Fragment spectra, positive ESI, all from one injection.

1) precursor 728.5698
(95.051,3)
(121.072,2)
(133.073,3)
(135.088,3)
(147.091,4)
(184.051,3)
(217.176,3)
(247.225,5)
(259.226,16) = C15H31O3+
(260.229,3)
(264.253,3)
(272.243,19)
(273.247,4)
(276.254,100) = C15H34NO3+
(277.257,24)
(278.258,2)
(294.267,13)
(295.267,3)
(309.230,7)
(310.261,4)
(313.261,35)
(314.264,7)
(338.296,4)
(350.295,2)
(368.308,13) = C26H40O+•
(369.308,4)
(518.490,4)
(530.490,26)
(531.495,13)
(532.506,8)
(533.508,3)
(547.471,5) = C35H63O4+ (C6H15NO5 lost)
(548.500,16)
(549.503,5)
(710.559,8) = C41H76NO8+ (H2O lost)
(711.564,4)
Call: Likely the lipid HexCer 35:2;O3 (C41H77NO9, [M+H]+). Confidence 0.79. Elutes at 9.2 min.

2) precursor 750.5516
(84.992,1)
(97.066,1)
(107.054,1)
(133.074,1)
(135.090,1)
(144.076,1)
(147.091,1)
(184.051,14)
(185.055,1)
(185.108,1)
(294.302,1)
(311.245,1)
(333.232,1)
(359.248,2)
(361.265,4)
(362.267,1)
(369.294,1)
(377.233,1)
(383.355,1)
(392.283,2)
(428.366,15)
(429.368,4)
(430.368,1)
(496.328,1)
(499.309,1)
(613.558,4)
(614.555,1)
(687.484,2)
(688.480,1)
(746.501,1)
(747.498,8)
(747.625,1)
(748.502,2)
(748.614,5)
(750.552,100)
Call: Tentative composition C41H77NNaO9+. This ion alone may not settle the call. Elutes at 9.2 min.

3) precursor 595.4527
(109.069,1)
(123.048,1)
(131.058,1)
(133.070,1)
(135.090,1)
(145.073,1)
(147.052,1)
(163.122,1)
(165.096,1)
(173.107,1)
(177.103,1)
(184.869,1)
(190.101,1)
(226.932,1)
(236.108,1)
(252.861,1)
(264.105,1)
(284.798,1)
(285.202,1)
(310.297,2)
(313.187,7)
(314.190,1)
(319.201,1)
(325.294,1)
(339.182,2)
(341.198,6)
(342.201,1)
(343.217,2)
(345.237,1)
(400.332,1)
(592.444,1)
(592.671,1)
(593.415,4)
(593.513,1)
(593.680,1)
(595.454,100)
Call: Fragments with one fitting formula: 163.122 C10H15N2+. Elutes at 9.4 min.

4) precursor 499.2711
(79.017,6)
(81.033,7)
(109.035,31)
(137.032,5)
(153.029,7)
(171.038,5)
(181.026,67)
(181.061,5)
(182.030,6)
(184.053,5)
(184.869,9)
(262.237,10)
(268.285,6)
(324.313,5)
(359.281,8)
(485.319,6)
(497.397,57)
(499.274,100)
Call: Fragments with one fitting formula: 153.029 C6H5N2O3+, 81.033 C5H5O+. Elutes at 9.4 min.

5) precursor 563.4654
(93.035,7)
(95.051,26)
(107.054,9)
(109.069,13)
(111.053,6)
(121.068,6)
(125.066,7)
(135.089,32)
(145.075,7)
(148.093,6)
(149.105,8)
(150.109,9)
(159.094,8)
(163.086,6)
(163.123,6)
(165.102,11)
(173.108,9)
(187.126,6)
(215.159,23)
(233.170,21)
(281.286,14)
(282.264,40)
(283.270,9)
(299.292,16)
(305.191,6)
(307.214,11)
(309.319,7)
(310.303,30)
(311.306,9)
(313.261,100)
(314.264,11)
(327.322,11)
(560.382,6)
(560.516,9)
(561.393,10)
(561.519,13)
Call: Fragments with one fitting formula: 165.102 C9H13N2O+, 163.123 C10H15N2+. Elutes at 9.6 min.

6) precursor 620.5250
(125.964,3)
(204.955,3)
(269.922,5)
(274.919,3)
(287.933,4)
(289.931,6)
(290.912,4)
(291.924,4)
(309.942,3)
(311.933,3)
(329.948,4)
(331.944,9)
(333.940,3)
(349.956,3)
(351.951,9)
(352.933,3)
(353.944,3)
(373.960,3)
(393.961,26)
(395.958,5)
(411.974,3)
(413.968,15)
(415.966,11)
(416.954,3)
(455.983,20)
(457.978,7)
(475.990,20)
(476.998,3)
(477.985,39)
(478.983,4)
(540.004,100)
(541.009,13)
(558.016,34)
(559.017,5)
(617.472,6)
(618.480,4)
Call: Likely inorganic or metal-containing ion. Confidence 0.80. Elutes at 9.8 min.

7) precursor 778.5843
(81.032,1)
(95.050,1) = C6H7O+
(119.053,1)
(124.969,1)
(127.124,1)
(163.986,1)
(175.126,1)
(184.050,12)
(185.055,2)
(186.053,1)
(255.195,1) = C15H27O3+
(279.251,1)
(299.047,1)
(321.299,1)
(322.302,1)
(348.286,1)
(353.299,2)
(355.059,1)
(429.081,1)
(463.298,1)
(465.353,1)
(496.322,1)
(601.520,1) = C39H69O4+ (C4H12NNaO5 lost)
(609.444,1)
(639.534,4)
(640.537,2)
(774.659,1)
(775.556,3)
(775.641,1)
(776.574,3)
(776.656,1)
(778.584,100) = C43H81NNaO9+ precursor
Call: Tentative composition C43H81NNaO9+. This ion alone may not settle the call. Confidence 0.65. Elutes at 9.9 min.

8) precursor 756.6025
(95.050,3)
(109.069,4)
(147.089,5)
(161.109,5)
(184.051,19)
(203.157,3)
(247.229,3)
(259.225,14)
(276.253,100) = C15H34NO3+
(277.257,18)
(279.072,3)
(282.266,3)
(294.265,11)
(297.081,3)
(300.278,17)
(301.280,6)
(311.267,3)
(338.292,3)
(353.149,3)
(366.328,3)
(396.339,9)
(546.523,2)
(558.523,23) = C37H68NO2+ (C6H14O7 lost)
(559.527,13)
(560.537,7)
(561.543,3)
(576.534,13) = C37H70NO3+ (C6H12O6 lost)
(577.529,3)
(613.548,3)
(689.493,9)
(690.501,5)
(738.594,9)
(739.601,6)
(753.529,4)
(753.605,4)
(754.610,3)
Call: Tentative composition C43H82NO9+. A better scan would help confirm this. Confidence 0.73. Elutes at 9.9 min.

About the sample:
Organism: Sarcophyton glaucum
Instrument: maXis
Method: C18 reverse phase, ESI positive, maXis
Latitude and longitude as deposited: 7.34 N, 134.43 E
Material: soft coral tissue, dried
Extract: dichloromethane-methanol (1:1)
Genotype: clade D
Data set: Sarcophyton coral samples from Palau
Tags: coral
